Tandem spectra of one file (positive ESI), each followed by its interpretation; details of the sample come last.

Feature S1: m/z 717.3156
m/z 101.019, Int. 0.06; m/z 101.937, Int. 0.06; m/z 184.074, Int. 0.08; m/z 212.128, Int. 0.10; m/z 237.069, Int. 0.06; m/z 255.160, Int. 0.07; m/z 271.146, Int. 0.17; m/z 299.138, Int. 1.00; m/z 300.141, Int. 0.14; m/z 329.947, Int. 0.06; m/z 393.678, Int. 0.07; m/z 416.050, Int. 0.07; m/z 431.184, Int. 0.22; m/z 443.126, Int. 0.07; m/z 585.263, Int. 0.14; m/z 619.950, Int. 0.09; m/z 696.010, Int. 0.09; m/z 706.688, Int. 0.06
Best ion formula, uncertain: C38H45N4O10+. A better scan would help confirm this. tR 5.0 min.
Peak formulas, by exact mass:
- 443.126 = C25H19N2O6+
- 299.138 = C17H19N2O3+
- 212.128 = C11H18NO3+
Candidates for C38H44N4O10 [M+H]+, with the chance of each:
- C=CC1=C(C)C(=Cc2[nH]c(Cc3[nH]c(C=C4NC(=O)C(C)=C4C=C)c(C)c3CCC(=O)O)c(CCC(=O)OC3OCC(O)C(O)C3O)c2C)NC1=O, p=0.25
- other, p=0.75

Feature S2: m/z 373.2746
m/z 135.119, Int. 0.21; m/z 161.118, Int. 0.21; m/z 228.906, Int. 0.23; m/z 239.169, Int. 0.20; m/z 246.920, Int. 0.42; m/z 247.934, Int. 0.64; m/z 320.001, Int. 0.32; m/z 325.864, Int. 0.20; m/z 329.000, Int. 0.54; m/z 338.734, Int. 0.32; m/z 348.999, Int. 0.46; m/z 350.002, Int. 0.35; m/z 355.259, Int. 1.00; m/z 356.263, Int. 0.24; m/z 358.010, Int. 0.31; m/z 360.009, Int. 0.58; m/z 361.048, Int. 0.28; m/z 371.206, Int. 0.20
Best ion formula, uncertain: C24H37O3+. Much of the strong signal is not assigned to this ion. tR 5.0 min.

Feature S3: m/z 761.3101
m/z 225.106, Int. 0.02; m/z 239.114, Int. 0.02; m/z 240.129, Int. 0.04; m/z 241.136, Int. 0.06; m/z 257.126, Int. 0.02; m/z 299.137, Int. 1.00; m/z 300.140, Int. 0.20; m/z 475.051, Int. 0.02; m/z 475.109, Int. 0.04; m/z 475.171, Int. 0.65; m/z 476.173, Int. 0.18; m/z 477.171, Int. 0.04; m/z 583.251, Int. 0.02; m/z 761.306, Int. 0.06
Best ion formula, uncertain: C39H45N4O12+. tR 5.1 min.
Candidates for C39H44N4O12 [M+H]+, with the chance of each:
- Bilirubin glucuronide, C=CC1=C(C)C(=Cc2[nH]c(Cc3[nH]c(C=C4NC(=O)C(C)=C4C=C)c(C)c3CCC(=O)O)c(CCC(=O)OC3OC(C(=O)O)C(O)C(O)C3O)c2C)NC1=O, p=0.30
- mono(glucosyluronic acid)bilirubin, C=CC1=C(C)C(=Cc2[nH]c(Cc3[nH]c(C=C4NC(=O)C(C)=C4C=C)c(C)c3CCC(=O)OC3OC(C(=O)O)C(O)C(O)C3O)c(CCC(=O)O)c2C)NC1=O, p=0.12
- C=CC1=C(C)C(=Cc2[nH]c(Cc3[nH]c(C=C4NC(=O)C(C)=C4C=C)c(C)c3CCC(=O)O)c(CCC(=O)OC3C(O)OC(C(=O)O)C(O)C3O)c2C)NC1=O, p=0.08
- other, p=0.50

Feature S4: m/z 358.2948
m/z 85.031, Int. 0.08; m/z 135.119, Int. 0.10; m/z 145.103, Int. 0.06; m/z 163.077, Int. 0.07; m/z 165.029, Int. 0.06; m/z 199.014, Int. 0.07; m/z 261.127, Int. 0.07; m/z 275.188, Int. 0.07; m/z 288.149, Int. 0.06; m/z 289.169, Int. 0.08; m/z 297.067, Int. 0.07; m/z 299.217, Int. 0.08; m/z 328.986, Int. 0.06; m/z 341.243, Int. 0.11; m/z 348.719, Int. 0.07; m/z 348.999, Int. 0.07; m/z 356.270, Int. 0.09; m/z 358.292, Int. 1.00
Best ion formula, uncertain: C20H40NO4+. A better scan would help confirm this. tR 5.1 min.

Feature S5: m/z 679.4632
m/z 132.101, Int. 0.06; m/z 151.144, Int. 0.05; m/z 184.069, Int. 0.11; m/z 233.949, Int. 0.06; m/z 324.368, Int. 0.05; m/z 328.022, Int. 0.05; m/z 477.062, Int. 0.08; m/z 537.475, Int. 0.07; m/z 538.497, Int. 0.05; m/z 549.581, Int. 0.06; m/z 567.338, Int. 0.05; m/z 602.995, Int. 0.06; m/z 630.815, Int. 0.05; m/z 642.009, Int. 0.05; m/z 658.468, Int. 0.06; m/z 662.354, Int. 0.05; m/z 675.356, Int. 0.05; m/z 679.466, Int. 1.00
Best ion formula, uncertain: C33H68NaO12+. This ion alone may not settle the call. tR 5.1 min.

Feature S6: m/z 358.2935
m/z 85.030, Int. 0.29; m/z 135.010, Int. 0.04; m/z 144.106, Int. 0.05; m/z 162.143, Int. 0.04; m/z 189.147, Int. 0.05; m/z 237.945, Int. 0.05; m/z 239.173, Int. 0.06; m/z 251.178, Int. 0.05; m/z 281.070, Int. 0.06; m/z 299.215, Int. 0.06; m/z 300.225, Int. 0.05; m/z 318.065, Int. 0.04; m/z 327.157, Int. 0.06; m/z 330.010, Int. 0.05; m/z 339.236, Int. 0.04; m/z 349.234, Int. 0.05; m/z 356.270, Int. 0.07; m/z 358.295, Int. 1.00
Best ion formula, uncertain: C20H40NO4+. A better scan would help confirm this. tR 5.1 min.

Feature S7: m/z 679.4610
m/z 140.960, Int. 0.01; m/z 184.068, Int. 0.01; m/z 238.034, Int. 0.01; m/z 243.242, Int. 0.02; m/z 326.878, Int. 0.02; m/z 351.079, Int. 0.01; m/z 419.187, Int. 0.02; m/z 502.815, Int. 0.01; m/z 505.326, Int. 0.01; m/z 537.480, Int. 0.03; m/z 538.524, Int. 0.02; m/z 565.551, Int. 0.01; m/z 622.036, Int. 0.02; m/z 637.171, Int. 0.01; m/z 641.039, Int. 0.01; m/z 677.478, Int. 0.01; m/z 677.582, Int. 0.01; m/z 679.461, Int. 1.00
Best ion formula, uncertain: C33H68NaO12+. This ion alone may not settle the call. tR 5.1 min.

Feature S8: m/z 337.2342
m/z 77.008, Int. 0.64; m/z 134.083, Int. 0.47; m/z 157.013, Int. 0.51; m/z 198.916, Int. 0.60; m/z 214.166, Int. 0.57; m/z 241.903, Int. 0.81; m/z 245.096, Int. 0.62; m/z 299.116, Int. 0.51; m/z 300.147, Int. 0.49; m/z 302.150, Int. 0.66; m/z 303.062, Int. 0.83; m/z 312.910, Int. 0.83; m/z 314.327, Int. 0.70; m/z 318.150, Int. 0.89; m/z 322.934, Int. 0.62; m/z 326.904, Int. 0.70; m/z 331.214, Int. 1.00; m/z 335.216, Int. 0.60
The ion is C18H34NaO4+. This ion alone may not settle the call. tR 5.1 min.

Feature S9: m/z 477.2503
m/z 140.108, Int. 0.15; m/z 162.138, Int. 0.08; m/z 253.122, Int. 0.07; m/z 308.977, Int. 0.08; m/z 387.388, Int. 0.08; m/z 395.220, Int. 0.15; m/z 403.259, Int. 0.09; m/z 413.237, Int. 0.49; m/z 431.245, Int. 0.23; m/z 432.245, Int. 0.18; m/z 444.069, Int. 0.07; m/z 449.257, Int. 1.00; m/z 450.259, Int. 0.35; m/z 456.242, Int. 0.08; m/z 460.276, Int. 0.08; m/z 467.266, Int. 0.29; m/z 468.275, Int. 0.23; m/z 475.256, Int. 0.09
Mass differences fit CO to 449.257, CH2O2 to 431.245. Small ions: 140.108 C8H14NO+. No confident formula. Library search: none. tR 5.2 min.

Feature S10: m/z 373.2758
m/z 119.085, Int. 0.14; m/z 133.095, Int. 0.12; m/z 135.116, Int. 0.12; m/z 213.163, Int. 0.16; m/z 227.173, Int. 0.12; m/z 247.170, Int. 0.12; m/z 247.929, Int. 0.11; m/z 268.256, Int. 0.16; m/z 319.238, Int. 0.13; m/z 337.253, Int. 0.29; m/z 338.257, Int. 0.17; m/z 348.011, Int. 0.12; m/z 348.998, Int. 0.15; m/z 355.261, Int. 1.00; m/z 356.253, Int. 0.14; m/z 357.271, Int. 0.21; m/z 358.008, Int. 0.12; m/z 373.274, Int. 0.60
Best ion formula, uncertain: C24H37O3+. tR 5.3 min.

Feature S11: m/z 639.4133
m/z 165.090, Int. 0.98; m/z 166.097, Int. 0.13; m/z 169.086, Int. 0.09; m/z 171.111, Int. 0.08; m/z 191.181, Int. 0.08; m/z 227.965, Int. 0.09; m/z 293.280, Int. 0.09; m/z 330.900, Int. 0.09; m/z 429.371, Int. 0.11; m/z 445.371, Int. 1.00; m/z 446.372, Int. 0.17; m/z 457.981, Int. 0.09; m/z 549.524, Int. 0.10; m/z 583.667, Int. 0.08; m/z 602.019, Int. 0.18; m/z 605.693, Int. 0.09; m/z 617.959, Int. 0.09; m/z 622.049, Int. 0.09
Best ion formula, uncertain: C35H59O10+. tR 5.3 min.
Peak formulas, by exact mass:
- 445.371 = C29H49O3+
- 429.371 = C29H49O2+
- 191.181 = C14H23+
- 169.086 = C9H13O3+
- 165.090 = C10H13O2+

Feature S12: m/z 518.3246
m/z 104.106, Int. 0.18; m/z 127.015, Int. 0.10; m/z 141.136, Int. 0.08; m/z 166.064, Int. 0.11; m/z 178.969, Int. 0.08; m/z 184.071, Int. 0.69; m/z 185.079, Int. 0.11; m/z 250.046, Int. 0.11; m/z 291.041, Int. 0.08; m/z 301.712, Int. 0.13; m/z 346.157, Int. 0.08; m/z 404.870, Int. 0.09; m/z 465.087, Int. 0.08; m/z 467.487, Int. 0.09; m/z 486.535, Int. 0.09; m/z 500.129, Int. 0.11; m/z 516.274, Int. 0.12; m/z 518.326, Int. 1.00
C26H49NO7P+; most likely C26H48NO7P as [M+H]+. No structure assigned. tR 5.5 min.

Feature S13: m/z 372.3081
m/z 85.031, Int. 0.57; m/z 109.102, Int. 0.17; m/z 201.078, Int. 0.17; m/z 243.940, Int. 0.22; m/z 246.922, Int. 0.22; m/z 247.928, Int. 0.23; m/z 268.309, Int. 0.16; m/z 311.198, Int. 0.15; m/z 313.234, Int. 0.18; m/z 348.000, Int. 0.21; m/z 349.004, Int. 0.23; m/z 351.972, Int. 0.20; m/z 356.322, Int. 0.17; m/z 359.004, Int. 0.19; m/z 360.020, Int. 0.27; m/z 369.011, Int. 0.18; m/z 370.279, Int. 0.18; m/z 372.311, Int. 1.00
Best ion formula, uncertain: C21H42NO4+. A better scan would help confirm this. Much of the strong signal is not assigned to this ion. tR 5.5 min.

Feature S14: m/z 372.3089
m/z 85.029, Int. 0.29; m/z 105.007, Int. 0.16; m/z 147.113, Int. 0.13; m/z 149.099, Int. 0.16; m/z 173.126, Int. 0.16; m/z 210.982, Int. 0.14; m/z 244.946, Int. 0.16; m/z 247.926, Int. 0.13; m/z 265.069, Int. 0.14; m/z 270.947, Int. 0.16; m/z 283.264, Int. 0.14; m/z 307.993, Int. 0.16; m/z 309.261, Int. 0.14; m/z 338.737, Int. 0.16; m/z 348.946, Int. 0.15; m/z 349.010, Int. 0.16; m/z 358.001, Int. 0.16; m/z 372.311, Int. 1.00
The ion is C21H42NO4+. A better scan would help confirm this. Much of the strong signal is not assigned to this ion. tR 5.5 min.

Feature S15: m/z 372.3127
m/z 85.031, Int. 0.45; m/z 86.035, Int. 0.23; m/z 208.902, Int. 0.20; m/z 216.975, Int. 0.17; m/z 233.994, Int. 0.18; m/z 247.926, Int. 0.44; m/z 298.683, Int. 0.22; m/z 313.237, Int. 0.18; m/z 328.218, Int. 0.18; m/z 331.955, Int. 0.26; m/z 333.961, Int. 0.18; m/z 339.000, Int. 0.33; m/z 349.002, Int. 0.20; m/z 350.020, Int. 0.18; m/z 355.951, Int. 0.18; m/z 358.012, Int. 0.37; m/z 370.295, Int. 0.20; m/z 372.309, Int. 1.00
Best ion formula, uncertain: C21H42NO4+. A better scan would help confirm this. Much of the strong signal is not assigned to this ion. tR 5.6 min.

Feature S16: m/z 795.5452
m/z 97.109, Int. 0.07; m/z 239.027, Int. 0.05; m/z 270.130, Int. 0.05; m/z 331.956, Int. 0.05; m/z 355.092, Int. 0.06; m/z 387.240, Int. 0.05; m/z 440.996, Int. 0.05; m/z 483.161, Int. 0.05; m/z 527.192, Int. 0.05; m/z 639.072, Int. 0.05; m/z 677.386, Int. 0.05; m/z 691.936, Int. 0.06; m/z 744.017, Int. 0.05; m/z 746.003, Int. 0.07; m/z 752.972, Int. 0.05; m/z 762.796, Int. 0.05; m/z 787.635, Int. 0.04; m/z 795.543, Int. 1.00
Best ion formula, uncertain: C39H80NaO14+. This ion alone may not settle the call. tR 5.6 min.

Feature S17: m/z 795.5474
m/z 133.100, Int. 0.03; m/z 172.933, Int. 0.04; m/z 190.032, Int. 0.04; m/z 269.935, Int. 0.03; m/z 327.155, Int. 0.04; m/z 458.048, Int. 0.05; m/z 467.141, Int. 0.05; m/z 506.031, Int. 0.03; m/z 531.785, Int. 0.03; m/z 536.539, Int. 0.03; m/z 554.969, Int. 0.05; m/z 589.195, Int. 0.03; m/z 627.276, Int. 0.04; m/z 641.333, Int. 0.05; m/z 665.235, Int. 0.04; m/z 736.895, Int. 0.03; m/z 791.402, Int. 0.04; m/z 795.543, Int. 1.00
Best ion formula, uncertain: C39H80NaO14+. This ion alone may not settle the call. tR 5.6 min.

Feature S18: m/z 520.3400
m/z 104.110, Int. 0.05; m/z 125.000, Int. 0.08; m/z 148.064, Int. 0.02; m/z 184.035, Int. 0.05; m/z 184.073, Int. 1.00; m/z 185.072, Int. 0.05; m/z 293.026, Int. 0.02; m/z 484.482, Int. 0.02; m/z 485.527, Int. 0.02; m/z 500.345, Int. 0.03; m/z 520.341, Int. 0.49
C26H51NO7P+; most likely C26H50NO7P as [M+H]+. No structure assigned. Class: Glycerophospholipids. tR 5.7 min.
Peak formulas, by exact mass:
- 520.341 = C26H51NO7P+ (precursor)
- 184.073 = C5H15NO4P+
- 125.000 = C2H6O4P+

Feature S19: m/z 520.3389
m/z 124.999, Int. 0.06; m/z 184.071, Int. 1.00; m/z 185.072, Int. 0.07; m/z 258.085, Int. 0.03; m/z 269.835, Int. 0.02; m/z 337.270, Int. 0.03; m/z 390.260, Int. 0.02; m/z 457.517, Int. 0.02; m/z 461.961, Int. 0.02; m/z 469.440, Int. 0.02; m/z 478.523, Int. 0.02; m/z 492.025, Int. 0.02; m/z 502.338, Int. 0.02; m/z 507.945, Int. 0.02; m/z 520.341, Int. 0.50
The ion is C26H51NO7P+. A better scan would help confirm this. tR 5.7 min.

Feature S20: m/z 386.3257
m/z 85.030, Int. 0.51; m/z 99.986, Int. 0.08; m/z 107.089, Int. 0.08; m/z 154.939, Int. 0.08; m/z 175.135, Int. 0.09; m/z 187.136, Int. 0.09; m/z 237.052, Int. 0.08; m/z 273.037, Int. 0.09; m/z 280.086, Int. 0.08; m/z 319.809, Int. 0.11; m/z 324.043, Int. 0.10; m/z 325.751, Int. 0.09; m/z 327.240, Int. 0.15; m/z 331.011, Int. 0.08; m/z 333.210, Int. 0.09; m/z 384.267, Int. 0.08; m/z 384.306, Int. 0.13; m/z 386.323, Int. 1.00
Best ion formula, uncertain: C22H44NO4+. tR 5.7 min.

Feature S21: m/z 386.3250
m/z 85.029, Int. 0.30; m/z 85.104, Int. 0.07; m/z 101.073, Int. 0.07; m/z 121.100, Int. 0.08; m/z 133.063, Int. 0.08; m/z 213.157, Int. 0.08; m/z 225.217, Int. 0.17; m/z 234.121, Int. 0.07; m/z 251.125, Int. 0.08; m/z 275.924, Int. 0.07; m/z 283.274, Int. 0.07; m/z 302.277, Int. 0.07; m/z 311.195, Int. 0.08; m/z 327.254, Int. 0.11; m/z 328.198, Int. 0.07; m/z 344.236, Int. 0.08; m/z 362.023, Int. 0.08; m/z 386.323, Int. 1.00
Best ion formula, uncertain: C22H44NO4+. A better scan would help confirm this. tR 5.7 min.

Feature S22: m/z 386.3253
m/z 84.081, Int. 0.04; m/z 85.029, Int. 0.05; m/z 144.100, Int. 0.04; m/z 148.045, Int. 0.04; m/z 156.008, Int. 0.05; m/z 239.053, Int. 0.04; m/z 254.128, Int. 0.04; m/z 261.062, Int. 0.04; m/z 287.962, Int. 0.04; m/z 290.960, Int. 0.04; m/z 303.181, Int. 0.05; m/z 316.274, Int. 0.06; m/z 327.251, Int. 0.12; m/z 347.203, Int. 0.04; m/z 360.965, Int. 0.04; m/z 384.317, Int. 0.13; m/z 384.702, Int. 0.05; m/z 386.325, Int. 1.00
Best ion formula, uncertain: C22H44NO4+. A better scan would help confirm this. tR 5.8 min.

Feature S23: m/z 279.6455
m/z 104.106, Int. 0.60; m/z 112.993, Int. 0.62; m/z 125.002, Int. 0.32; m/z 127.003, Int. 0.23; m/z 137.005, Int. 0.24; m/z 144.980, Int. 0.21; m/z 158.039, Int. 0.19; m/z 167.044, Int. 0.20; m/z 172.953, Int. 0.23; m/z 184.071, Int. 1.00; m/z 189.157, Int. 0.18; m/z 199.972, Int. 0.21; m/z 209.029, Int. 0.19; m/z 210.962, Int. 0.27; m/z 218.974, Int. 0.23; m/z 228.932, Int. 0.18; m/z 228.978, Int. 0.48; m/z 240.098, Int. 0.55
No confident formula. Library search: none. tR 5.8 min.

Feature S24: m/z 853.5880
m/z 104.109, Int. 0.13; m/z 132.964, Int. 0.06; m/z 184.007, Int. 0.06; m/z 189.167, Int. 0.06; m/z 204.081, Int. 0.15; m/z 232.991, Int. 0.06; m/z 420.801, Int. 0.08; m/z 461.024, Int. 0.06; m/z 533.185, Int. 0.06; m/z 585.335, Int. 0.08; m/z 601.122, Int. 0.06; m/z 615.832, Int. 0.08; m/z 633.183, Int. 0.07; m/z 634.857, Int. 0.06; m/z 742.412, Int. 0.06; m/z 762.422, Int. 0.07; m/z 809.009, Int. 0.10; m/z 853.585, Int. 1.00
Best ion formula, uncertain: C42H86NaO15+. This ion alone may not settle the call. tR 5.9 min.

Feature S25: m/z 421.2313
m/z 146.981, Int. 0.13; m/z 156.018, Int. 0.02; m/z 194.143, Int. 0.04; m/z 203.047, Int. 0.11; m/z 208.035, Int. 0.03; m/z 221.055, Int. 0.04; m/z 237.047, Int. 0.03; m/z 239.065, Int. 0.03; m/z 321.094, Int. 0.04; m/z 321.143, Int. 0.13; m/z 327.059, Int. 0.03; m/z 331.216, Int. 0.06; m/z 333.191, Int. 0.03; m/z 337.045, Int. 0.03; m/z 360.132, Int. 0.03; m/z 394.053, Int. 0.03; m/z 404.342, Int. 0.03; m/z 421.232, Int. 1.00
[M+Na]+ of C18H39O7P; best candidate, uncertain: Tri(butoxyethyl)phosphate, CCCCOCCOP(=O)(OCCOCCCC)OCCOCCCC. Class: Organic phosphoric acids and derivatives. tR 5.9 min.
Peak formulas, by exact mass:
- 421.232 = C18H39NaO7P+ (precursor)
- 321.143 = C12H27NaO6P+
- 239.065 = C6H17NaO6P+
- 221.055 = C6H15NaO5P+
- 146.981 = C2H5NaO4P+
Candidates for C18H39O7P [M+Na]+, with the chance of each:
- Tri(butoxyethyl)phosphate, CCCCOCCOP(=O)(OCCOCCCC)OCCOCCCC, p=0.65
- other, p=0.35

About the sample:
Source: Homo sapiens
Instrument: impact
Extract: ethanol-water (9:1)
Time: day 6
Clinical group: healthy
Material: feces
Method: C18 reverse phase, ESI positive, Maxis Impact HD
Study: Malawi Legume Study
